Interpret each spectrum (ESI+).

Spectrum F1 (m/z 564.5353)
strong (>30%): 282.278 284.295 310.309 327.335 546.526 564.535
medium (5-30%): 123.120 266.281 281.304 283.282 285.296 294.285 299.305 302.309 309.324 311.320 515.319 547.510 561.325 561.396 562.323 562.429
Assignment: The ion is C36H70NO3+. Observed at 13.6 min.

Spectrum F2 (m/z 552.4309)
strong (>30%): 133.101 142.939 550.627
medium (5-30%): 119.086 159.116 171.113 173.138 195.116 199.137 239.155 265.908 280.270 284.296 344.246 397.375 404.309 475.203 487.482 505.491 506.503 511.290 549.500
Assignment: Low-mass fragments fit 133.101 C10H13+. Formula: undetermined. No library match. Observed at 13.7 min.

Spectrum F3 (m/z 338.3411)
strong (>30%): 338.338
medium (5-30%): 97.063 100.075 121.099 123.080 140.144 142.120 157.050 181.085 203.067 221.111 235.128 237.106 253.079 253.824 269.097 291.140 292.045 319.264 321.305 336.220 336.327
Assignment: Low-mass fragments fit 123.080 C8H11O+. Formula: undetermined. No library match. Observed at 13.8 min.

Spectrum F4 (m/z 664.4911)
strong (>30%): 202.122 [C13H16NO+] 664.491 [precursor]
medium (5-30%): 97.102 151.074 [C9H11O2+] 203.130 [C13H17NO+•] 239.127 [C13H19O4+] 311.156 312.165 326.141 326.178 338.178 368.187 495.264 523.471 [C33H63O4+] 551.324 571.521 592.439 604.477 646.481 [C35H69NO7P+ (H2O lost)] 647.488 661.527 662.517
Assignment: Tentative composition C35H71NO8P+. Class: Glycerophospholipids. Observed at 14.0 min.

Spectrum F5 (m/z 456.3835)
strong (>30%): 218.154 [C14H20NO+] 413.376 [C29H49O+ (HNCO lost)] 456.382 [precursor]
medium (5-30%): 174.090 [C11H12NO+] 202.124 219.158 414.381
weak (<5%): 83.086 87.040 131.080 149.124 160.073 162.095 163.115 177.123 181.085 205.116 213.169 218.119 400.321 [C26H42NO2+ (C4H8 lost)] 453.386 454.322
Assignment: Tentative composition C30H50NO2+. Observed at 13.7 min.

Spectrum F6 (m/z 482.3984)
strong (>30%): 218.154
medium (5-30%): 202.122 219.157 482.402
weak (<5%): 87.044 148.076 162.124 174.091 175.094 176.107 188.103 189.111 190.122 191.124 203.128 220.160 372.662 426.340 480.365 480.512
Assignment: Formula candidates: C32H52NO2+, score 0.78. If right, neutral C32H51NO2, [M+H]+. If C32H52NO2+: assigned ions: 218.154 C14H20NO+, 202.122 C13H16NO+. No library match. Observed at 13.7 min.

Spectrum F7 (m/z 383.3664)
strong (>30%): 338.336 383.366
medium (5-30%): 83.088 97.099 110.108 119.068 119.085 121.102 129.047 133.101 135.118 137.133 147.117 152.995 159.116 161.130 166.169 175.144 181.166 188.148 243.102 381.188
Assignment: The ion is C28H47+. This scan alone may not settle the call. Observed at 13.6 min.

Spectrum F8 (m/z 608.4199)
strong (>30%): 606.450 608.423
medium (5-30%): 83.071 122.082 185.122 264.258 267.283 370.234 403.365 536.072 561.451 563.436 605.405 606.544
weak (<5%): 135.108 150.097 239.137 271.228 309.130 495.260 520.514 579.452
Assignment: Tentative composition C36H60NNaO3P+. This ion alone may not settle the call. Observed at 13.8 min.

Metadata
Species: Mus musculus
MS platform: Bruker impact HD (Q-TOF)
Study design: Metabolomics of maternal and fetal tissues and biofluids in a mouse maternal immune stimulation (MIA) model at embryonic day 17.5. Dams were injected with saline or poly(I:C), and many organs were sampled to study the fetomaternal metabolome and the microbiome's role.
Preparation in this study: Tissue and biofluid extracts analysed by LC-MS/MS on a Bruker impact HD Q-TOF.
Run details: time: embryonic day 17.5
Project: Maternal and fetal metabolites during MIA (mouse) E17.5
